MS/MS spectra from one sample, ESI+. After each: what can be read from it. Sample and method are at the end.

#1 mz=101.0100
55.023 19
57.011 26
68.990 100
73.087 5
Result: Likely inorganic or metal-containing ion. A better scan would help confirm this. RT = 92 s

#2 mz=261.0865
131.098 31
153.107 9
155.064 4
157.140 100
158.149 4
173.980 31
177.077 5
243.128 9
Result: The ion is C8H18N2NaO4S+. A better scan would help confirm this. Much of the strong signal is not assigned to this ion. RT = 110 s

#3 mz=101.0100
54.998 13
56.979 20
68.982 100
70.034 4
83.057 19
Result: Likely inorganic or metal-containing ion. A better scan would help confirm this. RT = 95 s

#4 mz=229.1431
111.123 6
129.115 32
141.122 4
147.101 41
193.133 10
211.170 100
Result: The ion is C12H21O4+. A better scan would help confirm this. Much of the strong signal is not assigned to this ion. RT = 87 s

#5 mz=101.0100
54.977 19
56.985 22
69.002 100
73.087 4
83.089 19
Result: Likely inorganic or metal-containing ion. A better scan would help confirm this. RT = 93 s

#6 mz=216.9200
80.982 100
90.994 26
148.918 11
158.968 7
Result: Likely inorganic or metal-containing ion. RT = 107 s

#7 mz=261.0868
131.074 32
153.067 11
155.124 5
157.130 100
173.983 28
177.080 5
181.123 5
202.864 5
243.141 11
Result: The ion is C8H18N2NaO4S+. A better scan would help confirm this. RT = 109 s

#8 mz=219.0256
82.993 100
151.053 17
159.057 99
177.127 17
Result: Likely inorganic or metal-containing ion. A better scan would help confirm this. RT = 111 s

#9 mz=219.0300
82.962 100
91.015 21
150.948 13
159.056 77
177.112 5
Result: Likely inorganic or metal-containing ion. A better scan would help confirm this. RT = 108 s

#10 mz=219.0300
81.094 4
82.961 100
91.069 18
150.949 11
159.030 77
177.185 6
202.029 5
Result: Likely inorganic or metal-containing ion. A better scan would help confirm this. RT = 110 s

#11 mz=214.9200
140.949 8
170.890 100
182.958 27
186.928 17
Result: Likely inorganic or metal-containing ion. RT = 97 s

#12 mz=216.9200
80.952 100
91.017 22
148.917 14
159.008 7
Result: Likely inorganic or metal-containing ion. RT = 106 s

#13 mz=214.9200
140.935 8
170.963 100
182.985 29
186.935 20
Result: Likely inorganic or metal-containing ion. A better scan would help confirm this. RT = 96 s

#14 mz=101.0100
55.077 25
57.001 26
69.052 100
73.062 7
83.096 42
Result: Likely inorganic or metal-containing ion. A better scan would help confirm this. RT = 90 s

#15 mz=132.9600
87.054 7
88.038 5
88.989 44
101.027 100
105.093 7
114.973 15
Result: Likely inorganic or metal-containing ion. A better scan would help confirm this. RT = 88 s

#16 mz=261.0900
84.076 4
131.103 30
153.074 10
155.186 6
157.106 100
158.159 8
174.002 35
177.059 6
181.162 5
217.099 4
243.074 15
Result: The ion is C8H18N2NaO4S+. A better scan would help confirm this. Much of the strong signal is not assigned to this ion. RT = 113 s

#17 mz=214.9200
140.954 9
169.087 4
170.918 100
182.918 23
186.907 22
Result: Likely inorganic or metal-containing ion. A better scan would help confirm this. RT = 98 s

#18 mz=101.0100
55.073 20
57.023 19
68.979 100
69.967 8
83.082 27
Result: Likely inorganic or metal-containing ion. A better scan would help confirm this. RT = 100 s

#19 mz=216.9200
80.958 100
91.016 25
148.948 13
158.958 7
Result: Likely inorganic or metal-containing ion. A better scan would help confirm this. RT = 106 s

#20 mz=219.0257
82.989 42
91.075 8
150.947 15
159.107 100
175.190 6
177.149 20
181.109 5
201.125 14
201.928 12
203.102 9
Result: Likely inorganic or metal-containing ion. A better scan would help confirm this. RT = 112 s

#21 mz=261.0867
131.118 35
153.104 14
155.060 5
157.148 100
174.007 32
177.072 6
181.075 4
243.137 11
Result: The ion is C8H18N2NaO4S+. A better scan would help confirm this. Much of the strong signal is not assigned to this ion. RT = 112 s

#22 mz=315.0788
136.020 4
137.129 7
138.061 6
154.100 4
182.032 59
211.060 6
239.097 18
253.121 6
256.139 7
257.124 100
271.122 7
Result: Tentative composition C10H16N2NaO8+. A better scan would help confirm this. Much of the strong signal is not assigned to this ion. RT = 113 s

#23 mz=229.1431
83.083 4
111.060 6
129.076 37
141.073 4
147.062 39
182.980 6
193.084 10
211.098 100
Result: Tentative composition C12H21O4+. A better scan would help confirm this. Much of the strong signal is not assigned to this ion. RT = 88 s

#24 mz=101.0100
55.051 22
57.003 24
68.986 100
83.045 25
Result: Likely inorganic or metal-containing ion. A better scan would help confirm this. RT = 94 s

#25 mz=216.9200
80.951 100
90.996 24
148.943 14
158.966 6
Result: Likely inorganic or metal-containing ion. RT = 109 s

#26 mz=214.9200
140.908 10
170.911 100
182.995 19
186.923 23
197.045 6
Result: Likely inorganic or metal-containing ion. A better scan would help confirm this. RT = 98 s

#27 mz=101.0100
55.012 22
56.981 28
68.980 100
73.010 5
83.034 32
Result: Likely inorganic or metal-containing ion. A better scan would help confirm this. RT = 91 s

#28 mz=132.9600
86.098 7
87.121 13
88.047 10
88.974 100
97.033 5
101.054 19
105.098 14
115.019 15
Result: Likely inorganic or metal-containing ion. A better scan would help confirm this. RT = 87 s

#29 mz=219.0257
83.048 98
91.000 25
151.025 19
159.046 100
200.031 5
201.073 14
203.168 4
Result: Likely inorganic or metal-containing ion. A better scan would help confirm this. RT = 111 s

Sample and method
Organism: Homo sapiens
Acquired on: LTQ Orbitrap Velos (Thermo Scientific)
Material: maternal plasma
Dataset: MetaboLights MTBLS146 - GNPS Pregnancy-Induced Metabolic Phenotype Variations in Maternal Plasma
Tags: Homo sapiens
Repository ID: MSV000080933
